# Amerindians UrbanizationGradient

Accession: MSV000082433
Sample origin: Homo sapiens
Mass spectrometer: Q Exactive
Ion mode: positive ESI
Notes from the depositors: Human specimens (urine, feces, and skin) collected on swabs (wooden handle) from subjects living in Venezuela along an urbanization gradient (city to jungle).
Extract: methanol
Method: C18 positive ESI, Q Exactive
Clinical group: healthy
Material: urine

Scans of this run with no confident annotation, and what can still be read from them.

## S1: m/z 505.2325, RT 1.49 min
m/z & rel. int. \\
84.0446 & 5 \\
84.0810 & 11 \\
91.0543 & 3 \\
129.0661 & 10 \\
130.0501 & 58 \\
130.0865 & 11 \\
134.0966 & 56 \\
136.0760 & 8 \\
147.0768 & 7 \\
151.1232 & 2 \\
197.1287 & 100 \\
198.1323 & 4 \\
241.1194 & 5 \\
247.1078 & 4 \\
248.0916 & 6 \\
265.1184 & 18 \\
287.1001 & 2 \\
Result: Tentative composition C24H33N4O8+. This scan alone may not settle the call. Estimated probability 0.85.
Fragment ions: 265.1184 C13H17N2O4+; 248.0916 C13H14NO4+; 241.1194 C11H17N2O4+; 197.1287 C10H17N2O2+; 147.0768 C5H11N2O3+; 136.0760 C8H10NO+; 134.0966 C9H12N+; 130.0865 C6H12NO2+; 130.0501 C5H8NO3+; 129.0661 C5H9N2O2+; 84.0810 C5H10N+; 84.0446 C4H6NO+

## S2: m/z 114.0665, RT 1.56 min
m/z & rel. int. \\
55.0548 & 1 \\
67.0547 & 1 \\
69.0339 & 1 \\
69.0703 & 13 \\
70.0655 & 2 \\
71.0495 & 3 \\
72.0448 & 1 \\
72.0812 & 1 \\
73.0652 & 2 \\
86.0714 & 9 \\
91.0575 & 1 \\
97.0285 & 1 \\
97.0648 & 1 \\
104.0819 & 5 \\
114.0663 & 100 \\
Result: Tentative composition C4H8N3O+. The call may need more than this one scan.

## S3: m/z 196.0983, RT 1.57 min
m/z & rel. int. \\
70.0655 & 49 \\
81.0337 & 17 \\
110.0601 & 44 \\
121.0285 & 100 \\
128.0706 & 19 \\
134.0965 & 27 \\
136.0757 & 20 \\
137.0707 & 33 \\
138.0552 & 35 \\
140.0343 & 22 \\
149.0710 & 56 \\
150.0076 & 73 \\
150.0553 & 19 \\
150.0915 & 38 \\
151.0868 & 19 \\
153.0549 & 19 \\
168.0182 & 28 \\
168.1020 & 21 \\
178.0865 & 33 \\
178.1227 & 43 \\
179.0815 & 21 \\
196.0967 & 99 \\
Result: Tentative composition C10H14NO3+. This scan alone may not settle the call. Estimated probability 0.73.
Ranked candidates for C10H13NO3 [M+H]+: 8a-hydroxy-4,7-dimethyl-2,3-dihydro-1,4-benzoxazin-6-one, CC1=CC2(O)OCCN(C)C2=CC1=O: 0.06; CC12C(=O)NC(=O)C1(C)C1CCC2O1: 0.03; 1-pent-4-ynoylpyrrolidine-2-carboxylic acid, C#CCCC(=O)N1CCCC1C(=O)O: 0.03; other: 0.88
Fragment ions: 196.0967 C10H14NO3+ (precursor); 178.0865 C10H12NO2+ (loss of H2O); 168.1020 C9H14NO2+ (loss of CO); 153.0549 C8H9O3+ (loss of C2H5N); 150.0915 C9H12NO+ (loss of CH2O2); 150.0553 C8H8NO2+ (loss of C2H6O); 140.0343 C6H6NO3+ (loss of C4H8); 138.0552 C7H8NO2+ (loss of C3H6O); 136.0757 C8H10NO+ (loss of C2H4O2); 134.0965 C9H12N+ (loss of CH2O3); 128.0706 C6H10NO2+ (loss of C4H4O); 121.0285 C7H5O2+ (loss of C3H9NO); 110.0601 C6H8NO+ (loss of C4H6O2); 81.0337 C5H5O+; 70.0655 C4H8N+

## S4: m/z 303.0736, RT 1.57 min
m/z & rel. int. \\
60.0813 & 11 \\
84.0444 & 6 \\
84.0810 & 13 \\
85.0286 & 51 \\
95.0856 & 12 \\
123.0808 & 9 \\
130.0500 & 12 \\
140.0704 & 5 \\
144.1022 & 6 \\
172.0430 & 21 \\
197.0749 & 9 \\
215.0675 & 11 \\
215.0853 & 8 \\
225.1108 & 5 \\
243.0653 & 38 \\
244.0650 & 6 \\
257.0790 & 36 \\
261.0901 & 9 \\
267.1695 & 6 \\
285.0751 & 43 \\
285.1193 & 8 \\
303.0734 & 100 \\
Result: [M+K]+ of C13H16N2O4; best candidate, uncertain: Phenylacetylglutamine, NC(=O)CCC(NC(=O)Cc1ccccc1)C(=O)O. This ion alone may not settle the call. Estimated probability 0.64.
Fragment ions: 303.0734 C13H16KN2O4+ (precursor); 243.0653 C12H14KNO2+•; 144.1022 C7H14NO2+; 140.0704 C7H10NO2+; 130.0500 C5H8NO3+; 123.0808 C8H11O+; 95.0856 C7H11+; 85.0286 C4H5O2+; 84.0810 C5H10N+; 84.0444 C4H6NO+; 60.0813 C3H10N+

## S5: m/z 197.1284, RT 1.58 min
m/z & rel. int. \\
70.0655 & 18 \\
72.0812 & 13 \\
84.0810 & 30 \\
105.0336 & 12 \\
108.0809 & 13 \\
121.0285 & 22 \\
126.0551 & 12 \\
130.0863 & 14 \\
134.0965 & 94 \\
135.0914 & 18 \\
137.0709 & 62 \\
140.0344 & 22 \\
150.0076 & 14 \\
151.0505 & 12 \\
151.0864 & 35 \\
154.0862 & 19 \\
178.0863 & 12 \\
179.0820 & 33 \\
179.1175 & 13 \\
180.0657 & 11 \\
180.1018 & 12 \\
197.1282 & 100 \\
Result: Ion C10H17N2O2+, likely [M+H]+ of C10H16N2O2; structure open. Estimated probability 0.84.
Ranked candidates for C10H16N2O2 [M+H]+: alpha-Amino-1H-pyrrole-1-hexanoic acid, NC(CCCCn1cccc1)C(=O)O: 0.33; Amyclenomycin, NC1C=CC(CCC(N)C(=O)O)C=C1: 0.27; other: 0.40
Fragment ions: 197.1282 C10H17N2O2+ (precursor); 180.1018 C10H14NO2+ (loss of NH3); 179.1175 C10H15N2O+ (loss of H2O); 154.0862 C8H12NO2+ (loss of C2H5N); 151.0864 C8H11N2O+ (loss of C2H6O); 137.0709 C7H9N2O+ (loss of C3H8O); 135.0914 C8H11N2+ (loss of C2H6O2); 134.0965 C9H12N+ (loss of CH5NO2); 130.0863 C6H12NO2+ (loss of C4H5N); 126.0551 C6H8NO2+ (loss of C4H9N); 108.0809 C7H10N+ (loss of C3H7NO2); 105.0336 C7H5O+ (loss of C3H12N2O); 84.0810 C5H10N+; 72.0812 C4H10N+; 70.0655 C4H8N+

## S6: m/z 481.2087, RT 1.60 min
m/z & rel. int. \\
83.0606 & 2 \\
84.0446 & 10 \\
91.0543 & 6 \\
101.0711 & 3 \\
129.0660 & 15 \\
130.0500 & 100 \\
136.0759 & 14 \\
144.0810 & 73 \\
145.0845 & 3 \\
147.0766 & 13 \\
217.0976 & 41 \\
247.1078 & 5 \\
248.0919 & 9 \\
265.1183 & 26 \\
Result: Low-mass fragments fit 147.0766 C5H11N2O3+, 144.0810 C10H10N+, 130.0500 C5H8NO3+, 129.0660 C5H9N2O2+, 91.0543 C7H7+, 84.0446 C4H6NO+.

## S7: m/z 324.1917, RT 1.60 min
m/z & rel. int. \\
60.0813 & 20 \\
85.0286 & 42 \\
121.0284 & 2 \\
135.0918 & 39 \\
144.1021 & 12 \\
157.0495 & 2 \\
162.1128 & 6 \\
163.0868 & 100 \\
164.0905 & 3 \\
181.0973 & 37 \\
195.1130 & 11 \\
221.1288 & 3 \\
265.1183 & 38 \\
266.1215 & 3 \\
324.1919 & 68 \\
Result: Tentative composition C16H26N3O4+. Estimated probability 0.51.
Fragment ions: 324.1919 C16H26N3O4+ (precursor); 265.1183 C13H17N2O4+ (loss of C3H9N); 195.1130 C10H15N2O2+; 181.0973 C9H13N2O2+; 163.0868 C9H11N2O+; 162.1128 C7H16NO3+; 144.1021 C7H14NO2+; 135.0918 C8H11N2+; 85.0286 C4H5O2+; 60.0813 C3H10N+

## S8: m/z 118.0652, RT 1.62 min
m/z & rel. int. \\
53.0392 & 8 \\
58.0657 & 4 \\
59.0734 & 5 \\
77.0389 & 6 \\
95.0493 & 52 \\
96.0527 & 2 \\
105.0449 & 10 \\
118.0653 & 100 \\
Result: Tentative composition C8H8N+.

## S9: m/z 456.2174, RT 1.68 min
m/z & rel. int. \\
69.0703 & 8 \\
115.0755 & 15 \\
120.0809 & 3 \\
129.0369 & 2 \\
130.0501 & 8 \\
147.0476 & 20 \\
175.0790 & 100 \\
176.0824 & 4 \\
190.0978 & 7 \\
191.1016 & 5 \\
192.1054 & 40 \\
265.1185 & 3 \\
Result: Ranked ion formulas (unconfirmed): C21H34N3O6S+, score 0.09. Low-mass fragments fit 130.0501 C5H8NO3+, 69.0703 C5H9+.

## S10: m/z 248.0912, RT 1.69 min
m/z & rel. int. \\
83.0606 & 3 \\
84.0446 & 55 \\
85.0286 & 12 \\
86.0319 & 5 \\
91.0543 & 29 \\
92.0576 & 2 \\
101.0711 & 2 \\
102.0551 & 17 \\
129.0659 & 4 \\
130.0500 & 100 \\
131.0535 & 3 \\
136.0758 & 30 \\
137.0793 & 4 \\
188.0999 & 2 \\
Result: [M+H-H2O]+ of C13H15NO5; a weak lead is N-Phenylacetylglutamic acid, O=C(O)CCC(NC(=O)Cc1ccccc1)C(=O)O or something close to it. Class: Carboxylic acids and derivatives. Estimated probability 0.63.
Ranked candidates for C13H15NO5 [M+H-H2O]+: N-Phenylacetylglutamic acid, O=C(O)CCC(NC(=O)Cc1ccccc1)C(=O)O: 0.45; other: 0.55
Fragment ions: 136.0758 C8H10NO+; 130.0500 C5H8NO3+; 102.0551 C4H8NO2+; 91.0543 C7H7+; 85.0286 C4H5O2+; 84.0446 C4H6NO+

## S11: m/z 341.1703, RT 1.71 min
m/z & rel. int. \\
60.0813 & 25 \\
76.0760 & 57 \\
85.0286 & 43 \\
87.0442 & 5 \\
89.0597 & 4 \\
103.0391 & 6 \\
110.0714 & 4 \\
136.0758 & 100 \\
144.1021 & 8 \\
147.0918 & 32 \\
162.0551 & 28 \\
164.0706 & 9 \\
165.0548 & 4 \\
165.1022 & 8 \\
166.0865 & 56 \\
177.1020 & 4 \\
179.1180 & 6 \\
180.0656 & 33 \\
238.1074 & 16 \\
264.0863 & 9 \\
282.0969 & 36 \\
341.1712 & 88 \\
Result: Tentative composition C16H25N2O6+. Estimated probability 0.66.
Fragment ions: 341.1712 C16H25N2O6+ (precursor); 282.0969 C13H16NO6+ (loss of C3H9N); 264.0863 C13H14NO5+ (loss of C3H11NO); 238.1074 C12H16NO4+; 180.0656 C9H10NO3+; 179.1180 C10H15N2O+; 177.1020 C10H13N2O+; 166.0865 C9H12NO2+; 165.1022 C9H13N2O+; 164.0706 C9H10NO2+; 162.0551 C9H8NO2+; 147.0918 C9H11N2+; 144.1021 C7H14NO2+; 136.0758 C8H10NO+; 103.0391 C4H7O3+; 89.0597 C4H9O2+; 87.0442 C4H7O2+; 85.0286 C4H5O2+; 76.0760 C3H10NO+; 60.0813 C3H10N+

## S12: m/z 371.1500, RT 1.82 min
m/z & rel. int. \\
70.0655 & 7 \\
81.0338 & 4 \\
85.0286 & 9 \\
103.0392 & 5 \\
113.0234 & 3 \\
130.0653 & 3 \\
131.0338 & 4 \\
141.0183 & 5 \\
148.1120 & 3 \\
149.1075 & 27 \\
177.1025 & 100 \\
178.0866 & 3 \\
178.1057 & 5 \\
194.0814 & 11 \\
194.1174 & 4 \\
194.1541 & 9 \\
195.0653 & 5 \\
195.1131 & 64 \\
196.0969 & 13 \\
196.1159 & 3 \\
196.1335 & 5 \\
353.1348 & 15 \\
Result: Low-mass fragments fit 149.1075 C9H13N2+, 85.0286 C4H5O2+, 70.0655 C4H8N+.

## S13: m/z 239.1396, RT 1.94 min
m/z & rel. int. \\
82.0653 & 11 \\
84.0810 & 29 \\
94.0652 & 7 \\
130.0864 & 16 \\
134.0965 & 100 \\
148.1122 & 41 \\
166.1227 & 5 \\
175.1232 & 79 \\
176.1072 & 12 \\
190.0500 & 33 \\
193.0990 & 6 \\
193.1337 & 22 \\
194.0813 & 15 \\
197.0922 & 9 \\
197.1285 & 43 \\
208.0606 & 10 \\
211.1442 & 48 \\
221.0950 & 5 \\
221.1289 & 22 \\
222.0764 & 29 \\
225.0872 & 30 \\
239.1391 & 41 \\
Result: Ion C12H19N2O3+, likely [M+H]+ of C12H18N2O3; structure open. Class: Carboxylic acids and derivatives. Estimated probability 0.79.
Ranked candidates for C12H18N2O3 [M+H]+: CC(=O)NC(CCCCn1cccc1)C(=O)O (in silico): 0.09; CC(=O)c1cccn1CCCCC(N)C(=O)O (in silico): 0.04; other: 0.87
Fragment ions: 239.1391 C12H19N2O3+ (precursor); 221.1289 C12H17N2O2+ (loss of H2O); 211.1442 C11H19N2O2+ (loss of CO); 197.1285 C10H17N2O2+ (loss of C2H2O); 197.0922 C9H13N2O3+ (loss of C3H6); 194.0813 C10H12NO3+ (loss of C2H7N); 193.1337 C11H17N2O+ (loss of CH2O2); 176.1072 C11H14NO+ (loss of CH5NO2); 175.1232 C11H15N2+ (loss of CH2O2 + H2O); 166.1227 C10H16NO+ (loss of C2H3NO2); 148.1122 C10H14N+ (loss of C2H5NO3); 134.0965 C9H12N+; 130.0864 C6H12NO2+; 94.0652 C6H8N+; 84.0810 C5H10N+; 82.0653 C5H8N+

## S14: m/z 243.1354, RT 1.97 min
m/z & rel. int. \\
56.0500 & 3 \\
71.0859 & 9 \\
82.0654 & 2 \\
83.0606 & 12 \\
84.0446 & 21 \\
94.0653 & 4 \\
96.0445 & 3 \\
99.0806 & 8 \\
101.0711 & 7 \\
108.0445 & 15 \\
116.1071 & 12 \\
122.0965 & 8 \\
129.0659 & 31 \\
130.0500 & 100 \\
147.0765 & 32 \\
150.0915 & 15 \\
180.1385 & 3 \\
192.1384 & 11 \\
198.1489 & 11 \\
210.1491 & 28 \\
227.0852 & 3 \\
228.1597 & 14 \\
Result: Ion C11H19N2O4+, likely [M+H]+ of C11H18N2O4; structure open. Estimated probability 0.84.
Fragment ions: 150.0915 C9H12NO+ (loss of C2H7NO3); 147.0765 C5H11N2O3+ (loss of C6H8O); 130.0500 C5H8NO3+; 129.0659 C5H9N2O2+; 122.0965 C8H12N+; 116.1071 C6H14NO+; 108.0445 C6H6NO+; 101.0711 C4H9N2O+; 99.0806 C6H11O+; 84.0446 C4H6NO+; 83.0606 C4H7N2+; 71.0859 C5H11+

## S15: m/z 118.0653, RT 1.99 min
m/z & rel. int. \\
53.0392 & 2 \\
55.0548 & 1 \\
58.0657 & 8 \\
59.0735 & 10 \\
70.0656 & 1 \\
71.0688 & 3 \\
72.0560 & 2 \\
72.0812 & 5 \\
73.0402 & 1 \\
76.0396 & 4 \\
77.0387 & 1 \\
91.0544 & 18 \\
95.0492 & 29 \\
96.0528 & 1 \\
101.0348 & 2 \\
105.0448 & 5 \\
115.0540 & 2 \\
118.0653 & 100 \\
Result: Composition C8H8N+; not identified further.

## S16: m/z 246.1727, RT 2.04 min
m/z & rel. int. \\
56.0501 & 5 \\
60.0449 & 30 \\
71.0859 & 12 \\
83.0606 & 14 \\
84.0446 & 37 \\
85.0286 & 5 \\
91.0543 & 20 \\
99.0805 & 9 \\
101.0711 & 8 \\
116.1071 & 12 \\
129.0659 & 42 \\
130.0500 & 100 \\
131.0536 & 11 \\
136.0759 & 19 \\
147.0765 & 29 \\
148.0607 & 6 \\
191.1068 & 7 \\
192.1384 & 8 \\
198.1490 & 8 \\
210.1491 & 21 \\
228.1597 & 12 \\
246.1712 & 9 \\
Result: Low-mass fragments fit 83.0606 C4H7N2+, 71.0859 C5H11+, 56.0501 C3H6N+.

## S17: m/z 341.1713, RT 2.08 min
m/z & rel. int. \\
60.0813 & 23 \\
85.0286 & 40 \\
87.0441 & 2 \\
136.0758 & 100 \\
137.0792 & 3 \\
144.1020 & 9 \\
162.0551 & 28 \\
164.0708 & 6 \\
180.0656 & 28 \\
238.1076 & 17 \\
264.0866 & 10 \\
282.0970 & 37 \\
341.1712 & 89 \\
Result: Tentative composition C16H25N2O6+. Estimated probability 0.66.
Fragment ions: 341.1712 C16H25N2O6+ (precursor); 282.0970 C13H16NO6+ (loss of C3H9N); 264.0866 C13H14NO5+ (loss of C3H11NO); 238.1076 C12H16NO4+; 180.0656 C9H10NO3+; 164.0708 C9H10NO2+; 162.0551 C9H8NO2+; 144.1020 C7H14NO2+; 136.0758 C8H10NO+; 85.0286 C4H5O2+; 60.0813 C3H10N+

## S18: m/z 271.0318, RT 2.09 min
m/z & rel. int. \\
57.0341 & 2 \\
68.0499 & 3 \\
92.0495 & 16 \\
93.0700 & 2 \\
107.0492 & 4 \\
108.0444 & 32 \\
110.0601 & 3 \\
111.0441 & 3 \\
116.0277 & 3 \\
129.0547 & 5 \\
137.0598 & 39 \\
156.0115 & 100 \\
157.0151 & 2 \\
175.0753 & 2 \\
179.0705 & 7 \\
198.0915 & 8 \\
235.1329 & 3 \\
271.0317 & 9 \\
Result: [M+H]+ of C9H10N4O2S2, probably sulfamethizole, Cc1nnc(NS(=O)(=O)c2ccc(N)cc2)s1. Estimated probability 0.88.
Ranked candidates for C9H10N4O2S2 [M+H]+: sulfamethizole, Cc1nnc(NS(=O)(=O)c2ccc(N)cc2)s1: 0.88; other: 0.12
Fragment ions: 271.0317 C9H11N4O2S2+ (precursor); 156.0115 C6H6NO2S+ from *S(=O)(=O)c1ccc(N)cc1; 108.0444 C6H6NO+; 92.0495 C6H6N+ from *c1ccc(N)cc1

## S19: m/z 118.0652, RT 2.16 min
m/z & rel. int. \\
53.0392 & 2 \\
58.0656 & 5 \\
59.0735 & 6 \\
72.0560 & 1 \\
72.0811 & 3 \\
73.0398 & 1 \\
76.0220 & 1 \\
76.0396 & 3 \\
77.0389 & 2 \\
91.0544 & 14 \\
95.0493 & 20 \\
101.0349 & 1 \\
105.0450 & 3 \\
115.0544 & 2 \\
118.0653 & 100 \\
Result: Composition C8H8N+; not identified further. Possibly formed in the source.

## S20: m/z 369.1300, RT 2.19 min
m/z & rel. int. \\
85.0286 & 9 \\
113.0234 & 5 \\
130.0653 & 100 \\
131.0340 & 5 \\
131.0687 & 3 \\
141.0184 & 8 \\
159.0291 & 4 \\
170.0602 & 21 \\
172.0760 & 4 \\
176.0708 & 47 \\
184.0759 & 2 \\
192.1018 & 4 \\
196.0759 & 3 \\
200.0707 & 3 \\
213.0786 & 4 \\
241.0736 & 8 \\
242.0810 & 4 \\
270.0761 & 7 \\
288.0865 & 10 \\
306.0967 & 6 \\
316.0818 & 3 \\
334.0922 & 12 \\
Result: Ion C16H21N2O8+, likely [M+NH4]+ of C16H17NO8; structure open. Estimated probability 0.84.
Ranked candidates for C16H17NO8 [M+NH4]+: O=C(O)Cc1cn(C2OC(C(=O)O)C(O)C(O)C2O)c2ccccc12 (in silico): 0.11; other: 0.89
Fragment ions: 334.0922 C16H16NO7+ (loss of H2O + NH3); 306.0967 C15H16NO6+ (loss of CH5NO2); 288.0865 C15H14NO5+ (loss of CH7NO3); 270.0761 C15H12NO4+ (loss of CH9NO4); 192.1018 C11H14NO2+; 176.0708 C10H10NO2+; 170.0602 C11H8NO+; 141.0184 C6H5O4+; 131.0340 C5H7O4+; 130.0653 C9H8N+; 113.0234 C5H5O3+; 85.0286 C4H5O2+

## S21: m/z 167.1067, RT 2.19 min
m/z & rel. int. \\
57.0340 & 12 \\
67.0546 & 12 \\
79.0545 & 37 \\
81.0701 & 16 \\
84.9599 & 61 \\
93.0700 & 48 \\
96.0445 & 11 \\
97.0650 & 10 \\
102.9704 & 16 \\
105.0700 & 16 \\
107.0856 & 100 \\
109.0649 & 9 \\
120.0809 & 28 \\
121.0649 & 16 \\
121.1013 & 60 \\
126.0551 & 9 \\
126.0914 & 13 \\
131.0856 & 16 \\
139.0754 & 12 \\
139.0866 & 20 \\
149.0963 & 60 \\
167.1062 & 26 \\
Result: Neutral losses: H2O to 149.0963, 2 H2O to 131.0856, CH2O2 to 121.1013, C2H4O2 to 107.0856. Low-mass fragments fit 121.1013 C9H13+, 120.0809 C8H10N+, 107.0856 C8H11+, 105.0700 C8H9+, 93.0700 C7H9+, 81.0701 C6H9+, 79.0545 C6H7+, 67.0546 C5H7+, 57.0340 C3H5O+.

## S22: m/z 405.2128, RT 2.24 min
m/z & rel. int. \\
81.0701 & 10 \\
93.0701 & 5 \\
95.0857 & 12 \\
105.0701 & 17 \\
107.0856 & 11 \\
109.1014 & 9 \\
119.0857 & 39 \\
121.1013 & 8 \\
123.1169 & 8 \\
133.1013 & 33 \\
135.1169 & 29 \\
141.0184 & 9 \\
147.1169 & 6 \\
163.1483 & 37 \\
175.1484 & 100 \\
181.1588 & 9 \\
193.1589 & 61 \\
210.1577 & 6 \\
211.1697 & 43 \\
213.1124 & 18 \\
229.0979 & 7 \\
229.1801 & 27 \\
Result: Ion C19H33O9+, likely [M+H]+ of C19H32O9; structure open. Estimated probability 0.83.
Fragment ions: 229.1801 C13H25O3+; 213.1124 C11H17O4+; 211.1697 C13H23O2+; 193.1589 C13H21O+; 181.1588 C12H21O+; 175.1484 C13H19+; 163.1483 C12H19+; 147.1169 C11H15+; 141.0184 C6H5O4+; 135.1169 C10H15+; 133.1013 C10H13+; 123.1169 C9H15+; 121.1013 C9H13+; 119.0857 C9H11+; 109.1014 C8H13+; 107.0856 C8H11+; 105.0701 C8H9+; 95.0857 C7H11+; 93.0701 C7H9+; 81.0701 C6H9+
